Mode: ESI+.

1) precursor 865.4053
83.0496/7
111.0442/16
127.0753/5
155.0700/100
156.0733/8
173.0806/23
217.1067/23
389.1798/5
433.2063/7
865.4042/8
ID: Ion formula probably C40H65O20+. Confidence 0.81. tR 333 s.
Peaks: 83.0496 C5H7O+; 111.0442 C6H7O2+; 127.0753 C7H11O2+; 173.0806 C8H13O4+; 217.1067 C10H17O5+; 389.1798 C18H29O9+; 433.2063 C20H33O10+; 865.4042 precursor

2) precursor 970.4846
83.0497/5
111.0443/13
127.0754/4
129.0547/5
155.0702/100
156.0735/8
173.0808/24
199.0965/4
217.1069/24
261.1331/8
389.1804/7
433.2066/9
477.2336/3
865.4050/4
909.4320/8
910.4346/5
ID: Ion formula probably C44H76NO22+. Confidence 0.70. tR 336 s.
Peaks: 83.0497 C5H7O+; 111.0443 C6H7O2+; 129.0547 C6H9O3+; 173.0808 C8H13O4+; 217.1069 C10H17O5+; 261.1331 C12H21O6+; 389.1804 C18H29O9+; 433.2066 C20H33O10+; 865.4050 C40H65O20+; 909.4320 C42H69O21+ (C2H7NO lost); 910.4346 C41H68NO21+ (C3H8O lost)

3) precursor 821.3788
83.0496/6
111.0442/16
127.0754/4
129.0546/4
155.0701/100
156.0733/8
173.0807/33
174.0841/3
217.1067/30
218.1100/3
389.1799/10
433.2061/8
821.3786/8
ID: Ion formula probably C38H61O19+. Confidence 0.58. tR 327 s.
Peaks: 83.0496 C5H7O+; 111.0442 C6H7O2+; 127.0754 C7H11O2+; 173.0807 C8H13O4+; 217.1067 C10H17O5+; 389.1799 C18H29O9+; 433.2061 C20H33O10+; 821.3786 precursor
Structure candidates for C38H60O19 [M+H]+, most likely first: O=C1CCCCC(=O)OCCOCCOC(=O)CCCCC(=O)OCCOC(=O)CCCCC(=O)OCCOCCOC(=O)CCCCC(=O)OCCOCCO1 (in silico): 0.18; other: 0.82

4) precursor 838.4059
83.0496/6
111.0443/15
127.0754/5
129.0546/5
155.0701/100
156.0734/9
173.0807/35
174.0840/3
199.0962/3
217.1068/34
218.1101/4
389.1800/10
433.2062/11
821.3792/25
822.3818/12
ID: C38H64NO19+; most likely C38H60O19 as [M+NH4]+. No structure assigned. Confidence 0.89. tR 327 s.
Peaks: 83.0496 C5H7O+; 111.0443 C6H7O2+; 127.0754 C7H11O2+; 129.0546 C6H9O3+; 173.0807 C8H13O4+; 217.1068 C10H17O5+; 389.1800 C18H29O9+; 433.2062 C20H33O10+; 821.3792 C38H61O19+ (NH3 lost)

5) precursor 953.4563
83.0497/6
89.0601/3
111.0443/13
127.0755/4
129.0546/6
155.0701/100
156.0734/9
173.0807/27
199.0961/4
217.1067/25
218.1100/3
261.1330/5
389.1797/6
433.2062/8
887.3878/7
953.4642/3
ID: Ion formula probably C44H73O22+. This ion alone may not settle the call. Confidence 0.73. tR 330 s.
Peaks: 83.0497 C5H7O+; 111.0443 C6H7O2+; 127.0755 C7H11O2+; 129.0546 C6H9O3+; 173.0807 C8H13O4+; 217.1067 C10H17O5+; 261.1330 C12H21O6+; 389.1797 C18H29O9+; 433.2062 C20H33O10+; 887.3878 C42H63O20+ (C2H10O2 lost); 953.4642 precursor

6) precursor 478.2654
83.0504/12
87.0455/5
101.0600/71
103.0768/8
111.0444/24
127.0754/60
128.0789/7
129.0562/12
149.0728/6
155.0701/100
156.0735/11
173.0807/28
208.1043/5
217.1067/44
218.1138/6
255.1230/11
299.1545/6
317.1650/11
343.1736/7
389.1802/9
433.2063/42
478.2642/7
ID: Mass differences fit C2H7N to 433.2063. Small ions: 103.0768 C5H11O2+, 87.0455 C4H7O2+, 83.0504 C5H7O+. Formula: undetermined. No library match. tR 318 s.

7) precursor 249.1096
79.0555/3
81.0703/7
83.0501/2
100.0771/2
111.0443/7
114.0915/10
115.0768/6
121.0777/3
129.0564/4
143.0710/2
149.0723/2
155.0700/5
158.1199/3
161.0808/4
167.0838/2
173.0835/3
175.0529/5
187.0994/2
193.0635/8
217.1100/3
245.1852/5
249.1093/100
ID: C12H18NaO4+; most likely C12H18O4 as [M+Na]+. No structure assigned. Confidence 0.80. tR 316 s.
Peaks: 79.0555 C6H7+; 81.0703 C6H9+; 83.0501 C5H7O+; 111.0443 C6H7O2+; 115.0768 C6H11O2+; 129.0564 C6H9O3+; 143.0710 C7H11O3+; 161.0808 C7H13O4+ (C5H5Na lost); 249.1093 precursor

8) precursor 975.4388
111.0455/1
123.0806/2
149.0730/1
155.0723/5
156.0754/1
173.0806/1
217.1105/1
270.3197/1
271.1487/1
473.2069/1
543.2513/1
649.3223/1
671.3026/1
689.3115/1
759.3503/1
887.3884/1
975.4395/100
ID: Ion formula probably C44H72NaO22+. This ion alone may not settle the call. Confidence 0.66. tR 335 s.
Peaks: 111.0455 C6H7O2+; 123.0806 C8H11O+; 173.0806 C8H13O4+; 671.3026 C25H51O20+; 975.4395 precursor

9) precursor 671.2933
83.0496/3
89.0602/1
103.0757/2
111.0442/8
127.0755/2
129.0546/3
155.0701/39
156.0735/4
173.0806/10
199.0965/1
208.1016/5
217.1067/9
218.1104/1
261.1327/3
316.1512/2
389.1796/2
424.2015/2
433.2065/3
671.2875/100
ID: C30H48NaO15+; most likely C30H48O15 as [M+Na]+. No structure assigned. Likely class: Carboxylic acids and derivatives. This ion alone may not settle the call. Confidence 0.87. tR 332 s.
Peaks: 83.0496 C5H7O+; 103.0757 C5H11O2+; 111.0442 C6H7O2+; 127.0755 C7H11O2+; 129.0546 C6H9O3+; 173.0806 C8H13O4+; 671.2875 precursor

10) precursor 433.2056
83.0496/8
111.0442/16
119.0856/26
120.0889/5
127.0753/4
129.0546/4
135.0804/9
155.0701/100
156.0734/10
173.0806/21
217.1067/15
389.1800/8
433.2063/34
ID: Tentatively 1,4,7,14,17,20-hexaoxacyclohexacosane-8,13,21,26-tetrone, O=C1CCCCC(=O)OCCOCCOC(=O)CCCCC(=O)OCCOCCO1 (C20H32O10, [M+H]+). Likely class: Carboxylic acids and derivatives. Confidence 0.65. tR 319 s.
Peaks: 83.0496 C5H7O+; 111.0442 C6H7O2+; 119.0856 C9H11+; 127.0753 C7H11O2+; 129.0546 C6H9O3+; 135.0804 C9H11O+; 173.0806 C8H13O4+; 217.1067 C10H17O5+; 389.1800 C18H29O9+ (C2H4O lost); 433.2063 precursor
Structure candidates for C20H32O10 [M+H]+, most likely first: 1,4,7,14,17,20-hexaoxacyclohexacosane-8,13,21,26-tetrone, O=C1CCCCC(=O)OCCOCCOC(=O)CCCCC(=O)OCCOCCO1: 0.65; other: 0.35

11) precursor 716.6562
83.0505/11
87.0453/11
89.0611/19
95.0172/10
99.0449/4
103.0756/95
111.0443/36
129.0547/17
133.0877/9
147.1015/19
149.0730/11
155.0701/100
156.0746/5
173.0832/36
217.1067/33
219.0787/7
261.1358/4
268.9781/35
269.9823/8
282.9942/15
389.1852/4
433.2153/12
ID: Ion formula probably C46H86NO4+. The call may need more than this one scan. Confidence 0.60. tR 335 s.
Peaks: 83.0505 C5H7O+; 87.0453 C4H7O2+; 99.0449 C5H7O2+; 103.0756 C5H11O2+; 111.0443 C6H7O2+; 129.0547 C6H9O3+; 147.1015 C7H15O3+

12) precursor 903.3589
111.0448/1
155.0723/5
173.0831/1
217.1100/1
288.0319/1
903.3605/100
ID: Ion formula probably C40H64KO20+. This ion alone may not settle the call. tR 329 s.

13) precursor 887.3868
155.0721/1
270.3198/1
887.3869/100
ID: Ion formula probably C40H64NaO20+. This scan alone may not settle the call. tR 333 s.

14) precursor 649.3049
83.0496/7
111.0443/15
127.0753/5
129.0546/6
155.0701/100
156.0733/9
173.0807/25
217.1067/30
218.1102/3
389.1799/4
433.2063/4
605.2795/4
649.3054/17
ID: Ion formula probably C30H49O15+. Confidence 0.66. tR 330 s.
Peaks: 83.0496 C5H7O+; 111.0443 C6H7O2+; 127.0753 C7H11O2+; 129.0546 C6H9O3+; 173.0807 C8H13O4+; 217.1067 C10H17O5+; 389.1799 C18H29O9+; 605.2795 C28H45O14+ (C2H4O lost); 649.3054 precursor
Structure candidates for C30H48O15 [M+H]+, most likely first: O=C1CCCCC(=O)OCCOCCOC(=O)CCCCC(=O)OCCOCCOC(=O)CCCCC(=O)OCCOCCO1 (in silico): 0.22; other: 0.78

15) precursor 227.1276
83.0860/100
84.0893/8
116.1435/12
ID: Tentatively 1,6-Bis(acryloyloxy)hexane, C=CC(=O)OCCCCCCOC(=O)C=C (C12H18O4, [M+H]+). Confidence 0.62. tR 318 s.
Peaks: 83.0860 C6H11+
Structure candidates for C12H18O4 [M+H]+, most likely first: 1,6-Bis(acryloyloxy)hexane, C=CC(=O)OCCCCCCOC(=O)C=C: 0.62; other: 0.38

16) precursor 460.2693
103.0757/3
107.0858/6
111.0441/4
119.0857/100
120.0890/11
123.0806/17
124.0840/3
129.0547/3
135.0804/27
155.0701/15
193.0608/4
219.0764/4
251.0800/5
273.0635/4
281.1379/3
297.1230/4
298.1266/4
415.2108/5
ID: Ion formula probably C26H38NO6+. This scan alone may not settle the call. Confidence 0.74. tR 323 s.
Peaks: 107.0858 C8H11+; 119.0857 C9H11+; 123.0806 C8H11O+; 135.0804 C9H11O+; 415.2108 C24H31O6+ (C2H7N lost)

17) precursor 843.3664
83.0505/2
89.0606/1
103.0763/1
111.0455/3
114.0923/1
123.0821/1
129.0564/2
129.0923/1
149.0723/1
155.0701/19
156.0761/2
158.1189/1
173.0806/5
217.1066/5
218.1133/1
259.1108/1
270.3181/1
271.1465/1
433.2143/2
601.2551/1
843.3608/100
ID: C38H60NaO19+; most likely C38H60O19 as [M+Na]+. No structure assigned. This ion alone may not settle the call. Confidence 0.76. tR 335 s.
Peaks: 83.0505 C5H7O+; 111.0455 C6H7O2+; 123.0821 C8H11O+; 129.0564 C6H9O3+; 129.0923 C7H13O2+; 173.0806 C8H13O4+; 843.3608 precursor

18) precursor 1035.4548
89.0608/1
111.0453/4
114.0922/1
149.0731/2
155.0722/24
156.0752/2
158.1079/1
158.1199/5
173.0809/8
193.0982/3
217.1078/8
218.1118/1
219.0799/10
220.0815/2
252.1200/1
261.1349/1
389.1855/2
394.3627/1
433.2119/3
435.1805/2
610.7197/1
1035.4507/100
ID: Small ions: 111.0453 C6H7O2+, 89.0608 C4H9O2+. Formula: undetermined. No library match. tR 325 s.

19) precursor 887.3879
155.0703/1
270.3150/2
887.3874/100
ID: Ion formula C40H64NaO20+; adduct and structure open. This ion alone may not settle the call. tR 339 s.

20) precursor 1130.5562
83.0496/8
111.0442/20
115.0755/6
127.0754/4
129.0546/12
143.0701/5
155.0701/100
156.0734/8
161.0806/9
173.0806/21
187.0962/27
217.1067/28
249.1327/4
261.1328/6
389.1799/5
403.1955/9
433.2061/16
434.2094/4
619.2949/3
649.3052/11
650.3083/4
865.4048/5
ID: Ion formula probably C51H88NO26+. Confidence 0.51. tR 340 s.
Peaks: 83.0496 C5H7O+; 111.0442 C6H7O2+; 115.0755 C6H11O2+; 129.0546 C6H9O3+; 143.0701 C7H11O3+; 161.0806 C7H13O4+; 173.0806 C8H13O4+; 187.0962 C9H15O4+; 217.1067 C10H17O5+; 249.1327 C11H21O6+; 261.1328 C12H21O6+; 389.1799 C18H29O9+; 403.1955 C19H31O9+; 433.2061 C20H33O10+; 649.3052 C30H49O15+; 865.4048 C40H65O20+

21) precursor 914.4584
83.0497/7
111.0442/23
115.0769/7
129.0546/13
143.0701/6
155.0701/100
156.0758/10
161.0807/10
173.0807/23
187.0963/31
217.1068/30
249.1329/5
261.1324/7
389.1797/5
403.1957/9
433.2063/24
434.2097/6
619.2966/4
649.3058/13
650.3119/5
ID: C41H72NO21+; most likely C41H68O21 as [M+NH4]+. No structure assigned. Confidence 0.90. tR 320 s.
Peaks: 83.0497 C5H7O+; 111.0442 C6H7O2+; 115.0769 C6H11O2+; 129.0546 C6H9O3+; 143.0701 C7H11O3+; 161.0807 C7H13O4+; 173.0807 C8H13O4+; 187.0963 C9H15O4+; 217.1068 C10H17O5+; 249.1329 C11H21O6+; 261.1324 C12H21O6+; 389.1797 C18H29O9+; 403.1957 C19H31O9+; 433.2063 C20H33O10+; 649.3058 C30H49O15+

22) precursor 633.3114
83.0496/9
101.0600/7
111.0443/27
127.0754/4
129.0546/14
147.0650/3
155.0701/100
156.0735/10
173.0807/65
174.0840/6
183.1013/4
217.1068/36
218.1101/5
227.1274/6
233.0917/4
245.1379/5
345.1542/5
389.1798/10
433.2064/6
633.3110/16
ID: Ion formula probably C30H49O14+. Confidence 0.69. tR 321 s.
Peaks: 83.0496 C5H7O+; 101.0600 C5H9O2+; 111.0443 C6H7O2+; 127.0754 C7H11O2+; 129.0546 C6H9O3+; 173.0807 C8H13O4+; 217.1068 C10H17O5+; 227.1274 C12H19O4+; 245.1379 C12H21O5+; 345.1542 C16H25O8+; 389.1798 C18H29O9+; 433.2064 C20H33O10+; 633.3110 precursor

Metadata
Organism: Homo sapiens
Instrument: Q Exactive
Study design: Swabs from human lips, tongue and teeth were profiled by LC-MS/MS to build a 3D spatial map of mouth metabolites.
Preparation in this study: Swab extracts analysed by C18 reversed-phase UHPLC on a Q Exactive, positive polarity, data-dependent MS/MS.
Material: mouth swab
Method: C18 RP-UHPLC, Q Exactive, positive mode
Study: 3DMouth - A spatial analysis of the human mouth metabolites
Keywords: Human, Swab, Mouth, Teeth
